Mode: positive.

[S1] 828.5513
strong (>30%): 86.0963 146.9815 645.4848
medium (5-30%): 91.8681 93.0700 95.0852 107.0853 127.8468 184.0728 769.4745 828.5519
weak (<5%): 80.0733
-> C46H80NNaO8P+; most likely C46H80NO8P as [M+Na]+. No structure assigned. Retention 455 s.
Peak assignments: 86.0963 C5H12N+; 93.0700 C7H9+; 95.0852 C7H11+; 107.0853 C8H11+; 146.9815 C2H5NaO4P+; 769.4745 C43H71NaO8P+ (loss of C3H9N); 828.5519 precursor

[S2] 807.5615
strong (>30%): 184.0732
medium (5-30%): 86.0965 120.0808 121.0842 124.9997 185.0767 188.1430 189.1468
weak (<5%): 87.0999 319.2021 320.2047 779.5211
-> Small ions: 120.0808 C8H10N+, 86.0965 C5H12N+. Possible markers: 120.0808 (phenylalanine immonium). Retention 518 s.

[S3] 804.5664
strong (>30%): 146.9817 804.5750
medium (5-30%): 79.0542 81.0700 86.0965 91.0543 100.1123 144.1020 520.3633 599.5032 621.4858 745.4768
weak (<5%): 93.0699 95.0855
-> Small ions: 144.1020 C7H14NO2+, 100.1123 C6H14N+, 95.0855 C7H11+, 93.0699 C7H9+, 91.0543 C7H7+, 86.0965 C5H12N+, 81.0700 C6H9+, 79.0542 C6H7+. Retention 554 s.

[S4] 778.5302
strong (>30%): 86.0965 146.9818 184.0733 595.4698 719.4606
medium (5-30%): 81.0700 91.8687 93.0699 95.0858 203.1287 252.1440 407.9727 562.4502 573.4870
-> C42H78NNaO8P+; most likely C42H78NO8P as [M+Na]+. No structure assigned. Likely class: Glycerophospholipids. Retention 554 s.
Peak assignments: 81.0700 C6H9+; 86.0965 C5H12N+; 93.0699 C7H9+; 95.0858 C7H11+; 146.9818 C2H5NaO4P+; 203.1287 C10H19O4+; 719.4606 C39H69NaO8P+ (loss of C3H9N)

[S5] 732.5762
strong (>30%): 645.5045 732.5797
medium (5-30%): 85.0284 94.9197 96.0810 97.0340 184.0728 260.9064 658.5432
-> Small ions: 96.0810 C6H10N+, 85.0284 C4H5O2+. Candidate ion formulas, none certain: C42H79NNaO7+, score 0.09. Retention 557 s.

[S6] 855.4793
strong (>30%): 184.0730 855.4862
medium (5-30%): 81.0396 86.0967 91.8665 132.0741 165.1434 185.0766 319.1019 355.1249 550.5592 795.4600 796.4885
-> Neutral losses: C2H4O2 to 795.4600. Small ions: 86.0967 C5H12N+. Retention 584 s.

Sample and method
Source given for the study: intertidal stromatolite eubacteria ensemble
MS platform: Q Exactive
Preparation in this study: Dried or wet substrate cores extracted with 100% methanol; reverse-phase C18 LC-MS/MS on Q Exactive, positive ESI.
Run details: material: stromatolite substrate core; method: C18 reverse phase, positive ESI, Q Exactive; core depth: middle; time: day 1; extract: methanol (100%); setting: Middle of pool
Project: South African (Nov 2018) and San Diego (Jan 2019) stromatolites tissue/substrate only ESI+
